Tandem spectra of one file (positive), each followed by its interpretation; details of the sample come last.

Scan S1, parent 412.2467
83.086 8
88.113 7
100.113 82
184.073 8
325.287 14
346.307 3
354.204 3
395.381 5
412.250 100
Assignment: Low-mass fragments fit 100.113 C6H14N+, 88.113 C5H14N+, 83.086 C6H11+. Formula candidates: C18H39NO7P+, score 0.45; C25H34NO4+, score 0.18. RT 474 s.

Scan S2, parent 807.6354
184.074 1
579.534 10
624.568 12
720.552 6
748.561 19 <C42H80NNaO6P+ loss of C3H9N>
807.634 100 <C45H89N2NaO6P+ (precursor)>
Assignment: Likely the lipid SM 40:2;O2 (C45H89N2O6P, [M+Na]+). A better scan would help confirm this. Estimated probability 0.89. RT 432 s.

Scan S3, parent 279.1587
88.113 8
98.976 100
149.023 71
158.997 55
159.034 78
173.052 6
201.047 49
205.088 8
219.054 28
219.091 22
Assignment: Likely calcium adduct ion: CaC10H27N2O4+. Estimated probability 0.73. RT 446 s.

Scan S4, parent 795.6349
612.567 11
736.560 22 <C41H80NNaO6P+ loss of C3H9N>
795.633 100 <C44H89N2NaO6P+ (precursor)>
Assignment: Likely formula C44H89N2O6P ([M+Na]+, ion C44H89N2NaO6P+). Estimated probability 0.95. RT 447 s.

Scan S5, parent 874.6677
184.073 13 <C5H15NO4P+>
787.666 18
815.684 2
816.657 30
836.666 1
874.668 100 <C52H93NO7P+ (precursor)>
Assignment: Best ion formula, uncertain: C52H93NO7P+. Estimated probability 0.65. RT 460 s.

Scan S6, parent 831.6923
184.073 75 <C5H15NO4P+>
773.647 100 <C45H90O7P+ loss of C2H6N2>
Assignment: Likely the lipid SM 42:1;O3 (C47H95N2O7P, [M+H]+). A better scan would help confirm this. Estimated probability 0.77. RT 447 s.

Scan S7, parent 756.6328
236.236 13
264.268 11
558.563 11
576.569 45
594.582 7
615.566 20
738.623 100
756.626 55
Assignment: Mass differences fit H2O to 738.623, C6H12O6 to 576.569. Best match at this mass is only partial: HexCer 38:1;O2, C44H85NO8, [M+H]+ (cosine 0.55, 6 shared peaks). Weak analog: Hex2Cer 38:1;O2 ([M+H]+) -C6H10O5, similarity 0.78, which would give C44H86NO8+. RT 441 s.

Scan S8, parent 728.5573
307.298 3 <C21H39O+>
337.274 58 <C21H37O3+>
339.290 9 <C21H39O3+>
390.277 4 <C20H41NO4P+>
392.292 32 <C20H43NO4P+>
460.283 5 <C23H43NO6P+>
587.539 20 <C39H71O3+>
710.548 2 <C41H77NO6P+ loss of H2O>
728.557 100 <C41H79NO7P+ (precursor)>
Assignment: A weak lead: PE O-36:3, C41H78NO7P, [M+H]+. Estimated probability 0.52. RT 433 s.

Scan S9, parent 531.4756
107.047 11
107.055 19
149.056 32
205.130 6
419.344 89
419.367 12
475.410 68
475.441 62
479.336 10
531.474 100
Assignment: Best ion formula, uncertain: C35H63O3+. A better scan would help confirm this. RT 489 s.

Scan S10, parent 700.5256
337.275 59 <C21H37O3+>
364.262 28
460.282 4 <C23H43NO6P+>
559.508 18 <C37H67O3+>
700.527 100 <C39H75NO7P+ (precursor)>
Assignment: A weak lead: PE O-34:3, C39H74NO7P, [M+H]+. Estimated probability 0.58. RT 402 s.

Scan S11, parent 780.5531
389.305 100 <C25H41O3+>
392.292 47 <C20H43NO4P+>
512.313 7 <C27H47NO6P+>
639.568 33
762.576 4
Assignment: Likely formula C44H78NO8P ([M+H]+, ion C44H79NO8P+). Estimated probability 0.79. RT 456 s.

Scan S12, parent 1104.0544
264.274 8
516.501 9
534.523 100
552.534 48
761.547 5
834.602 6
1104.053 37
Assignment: Best ion formula, uncertain: C70H139N2O6+. Much of the strong signal is not assigned to this ion. RT 429 s.

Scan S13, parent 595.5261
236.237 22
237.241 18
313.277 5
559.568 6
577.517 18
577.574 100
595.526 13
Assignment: Best ion formula, uncertain: C37H71O5+. Much of the strong signal is not assigned to this ion. RT 479 s.

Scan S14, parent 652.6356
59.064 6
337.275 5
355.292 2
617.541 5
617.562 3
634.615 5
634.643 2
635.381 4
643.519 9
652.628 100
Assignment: Not annotated. RT 480 s.

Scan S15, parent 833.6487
650.582 13
774.574 21 <C44H82NNaO6P+ loss of C3H9N>
833.647 100 <C47H91N2NaO6P+ (precursor)>
Assignment: Lipid SM 42:3;O2 (C47H91N2O6P, [M+Na]+); chains and positions are not fixed. Estimated probability 1.00. RT 434 s.

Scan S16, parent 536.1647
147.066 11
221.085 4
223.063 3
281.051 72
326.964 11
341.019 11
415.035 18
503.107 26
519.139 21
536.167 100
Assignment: Likely siloxane background ion. Estimated probability 0.95. RT 413 s.

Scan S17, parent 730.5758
307.303 2
339.291 46 <C21H39O3+>
392.294 23
462.299 3 <C23H45NO6P+>
589.555 14 <C39H73O3+>
730.574 100 <C41H81NO7P+ (precursor)>
Assignment: A weak lead: PE O-36:2, C41H80NO7P, [M+H]+. Estimated probability 0.55. RT 458 s.

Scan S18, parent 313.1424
91.054 50 <C7H7+>
149.023 100 <C8H5O3+>
205.088 28
313.145 54 <C19H21O4+ (precursor)>
Assignment: [M+H]+ of C19H20O4; probably Benzyl butyl phthalate, CCCCOC(=O)c1ccccc1C(=O)OCc1ccccc1 or a near isomer. Estimated probability 0.81. RT 466 s.
Chance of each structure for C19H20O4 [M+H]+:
0.45 Benzyl butyl phthalate, CCCCOC(=O)c1ccccc1C(=O)OCc1ccccc1
0.55 something else

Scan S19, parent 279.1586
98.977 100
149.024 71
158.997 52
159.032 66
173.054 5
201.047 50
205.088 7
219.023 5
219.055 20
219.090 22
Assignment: Likely calcium adduct ion: CaC10H27N2O4+. Estimated probability 0.73. RT 466 s.

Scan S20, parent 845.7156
184.074 18 <C9H12O4+•>
787.668 100 <C46H91O9+ loss of C2H6N2>
845.718 23 <C48H97N2O9+ (precursor)>
Assignment: Best ion formula, uncertain: C48H97N2O9+. This ion alone may not settle the call. Estimated probability 0.66. RT 460 s.

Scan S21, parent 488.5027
89.062 8
107.071 31 <C4H11O3+>
275.258 9 <C16H35O3+>
289.275 17 <C17H37O3+>
303.284 7
359.208 13
471.313 8
471.339 12
471.479 38 <C30H63O3+ loss of NH3>
488.505 100 <C30H66NO3+ (precursor)>
Assignment: Best ion formula, uncertain: C30H66NO3+. A better scan would help confirm this. Estimated probability 0.71. RT 482 s.
Chance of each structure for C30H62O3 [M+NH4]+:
0.15 1-[2-(2-tridecoxyethoxy)ethoxy]tridecane, CCCCCCCCCCCCCOCCOCCOCCCCCCCCCCCCC
0.07 CCCCCCCCCCCCCCCCCCCCCCCCCCOCCOCCO (in silico)
0.78 something else

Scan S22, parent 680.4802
439.204 5 <C26H32O4P+>
495.266 19 <C30H40O4P+>
551.329 27 <C34H48O4P+>
607.391 41 <C38H56O4P+ loss of C4H11N>
663.453 100 <C42H64O4P+ loss of NH3>
680.481 15 <C42H67NO4P+ (precursor)>
Assignment: Likely Tris(2,4-di-tert-butylphenyl)phosphate, CC(C)(C)c1ccc(OP(=O)(Oc2ccc(C(C)(C)C)cc2C(C)(C)C)Oc2ccc(C(C)(C)C)cc2C(C)(C)C)c(C(C)(C)C)c1 (C42H63O4P, [M+NH4]+). Estimated probability 0.73. RT 454 s.
Chance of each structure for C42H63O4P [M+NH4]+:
0.73 Tris(2,4-di-tert-butylphenyl)phosphate, CC(C)(C)c1ccc(OP(=O)(Oc2ccc(C(C)(C)C)cc2C(C)(C)C)Oc2ccc(C(C)(C)C)cc2C(C)(C)C)c(C(C)(C)C)c1
0.04 tris(3,5-ditert-butylphenyl) phosphate, CC(C)(C)c1cc(OP(=O)(Oc2cc(C(C)(C)C)cc(C(C)(C)C)c2)Oc2cc(C(C)(C)C)cc(C(C)(C)C)c2)cc(C(C)(C)C)c1
0.23 something else

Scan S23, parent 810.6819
264.269 19 <C18H34N+>
612.607 14 <C42H78NO+>
630.618 49 <C42H80NO2+>
648.629 8 <C42H82NO3+>
792.670 100 <C48H90NO7+ loss of H2O>
810.676 49 <C48H92NO8+ (precursor)>
Assignment: A weak lead: HexCer 42:2;O2, C48H91NO8, [M+H]+. Estimated probability 0.55. RT 472 s.

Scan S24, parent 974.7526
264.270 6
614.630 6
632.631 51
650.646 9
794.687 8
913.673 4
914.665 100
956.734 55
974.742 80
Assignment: Composition C54H104NO13+; not identified further. A better scan would help confirm this. RT 488 s.

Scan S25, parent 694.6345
100.113 22 <C6H14N+>
577.576 14 <C42H73+>
579.535 100 <C37H71O4+>
595.585 4 <C42H75O+ loss of CH9NO4>
694.633 62 <C43H84NO5+ (precursor)>
Assignment: Best ion formula, uncertain: C43H84NO5+. Estimated probability 0.70. RT 477 s.

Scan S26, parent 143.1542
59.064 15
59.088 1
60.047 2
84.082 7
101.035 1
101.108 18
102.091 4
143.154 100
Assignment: Likely formula C8H18N2 ([M+H]+, ion C8H19N2+). RT 451 s.

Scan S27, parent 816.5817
184.074 55
185.079 7
631.562 5
633.522 21
757.515 95 <C43H75NaO7P+ loss of C3H9N>
758.575 48
760.586 100
762.603 8
813.971 4
Assignment: Best ion formula, uncertain: C46H84NNaO7P+. A better scan would help confirm this. Estimated probability 0.71. RT 426 s.

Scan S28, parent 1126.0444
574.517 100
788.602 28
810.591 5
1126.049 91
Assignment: Best ion formula, uncertain: C70H138N2NaO6+. This ion alone may not settle the call. Much of the strong signal is not assigned to this ion. RT 430 s.

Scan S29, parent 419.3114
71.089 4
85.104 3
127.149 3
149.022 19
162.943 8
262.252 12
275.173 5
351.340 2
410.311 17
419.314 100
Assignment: Best ion formula, uncertain: C24H44NaO4+. A better scan would help confirm this. RT 453 s.

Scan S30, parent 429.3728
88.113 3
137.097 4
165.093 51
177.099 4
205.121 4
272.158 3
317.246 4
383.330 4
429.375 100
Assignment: Composition C29H49O2+; not identified further. A better scan would help confirm this. RT 446 s.

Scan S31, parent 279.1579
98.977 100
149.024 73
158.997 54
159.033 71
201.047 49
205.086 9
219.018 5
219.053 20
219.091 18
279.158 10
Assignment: Likely calcium adduct ion: CaC10H27N2O4+. Estimated probability 0.73. RT 415 s.

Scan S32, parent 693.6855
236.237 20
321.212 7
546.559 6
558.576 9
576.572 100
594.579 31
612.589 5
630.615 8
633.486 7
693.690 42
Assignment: Formula candidates: C44H89N2O3+, score 0.28. RT 481 s.

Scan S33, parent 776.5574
184.074 2 <C5H15NO4P+>
385.274 40
392.293 21
508.283 3 <C27H43NO6P+>
635.539 12
758.549 2 <C45H77NO6P+ loss of H2O>
776.559 100 <C45H79NO7P+ (precursor)>
Assignment: A weak lead: PE O-40:7, C45H78NO7P, [M+H]+. Estimated probability 0.51. RT 424 s.

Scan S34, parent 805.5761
184.075 4 <C12H10NO+>
502.327 12
506.364 8 <C26H53NO6P+>
603.540 5
663.433 5 <C33H64N2O9P+>
664.273 2
718.561 2
786.599 3
788.588 2
805.572 100 <C42H82N2O10P+ (precursor)>
Assignment: Best ion formula, uncertain: C42H82N2O10P+. This ion alone may not settle the call. Estimated probability 0.53. RT 408 s.

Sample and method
Sample origin: Homo sapiens
Method: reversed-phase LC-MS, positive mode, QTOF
Clinical group: scleroderma with PAH
Material: plasma
Treatment: rest
Project: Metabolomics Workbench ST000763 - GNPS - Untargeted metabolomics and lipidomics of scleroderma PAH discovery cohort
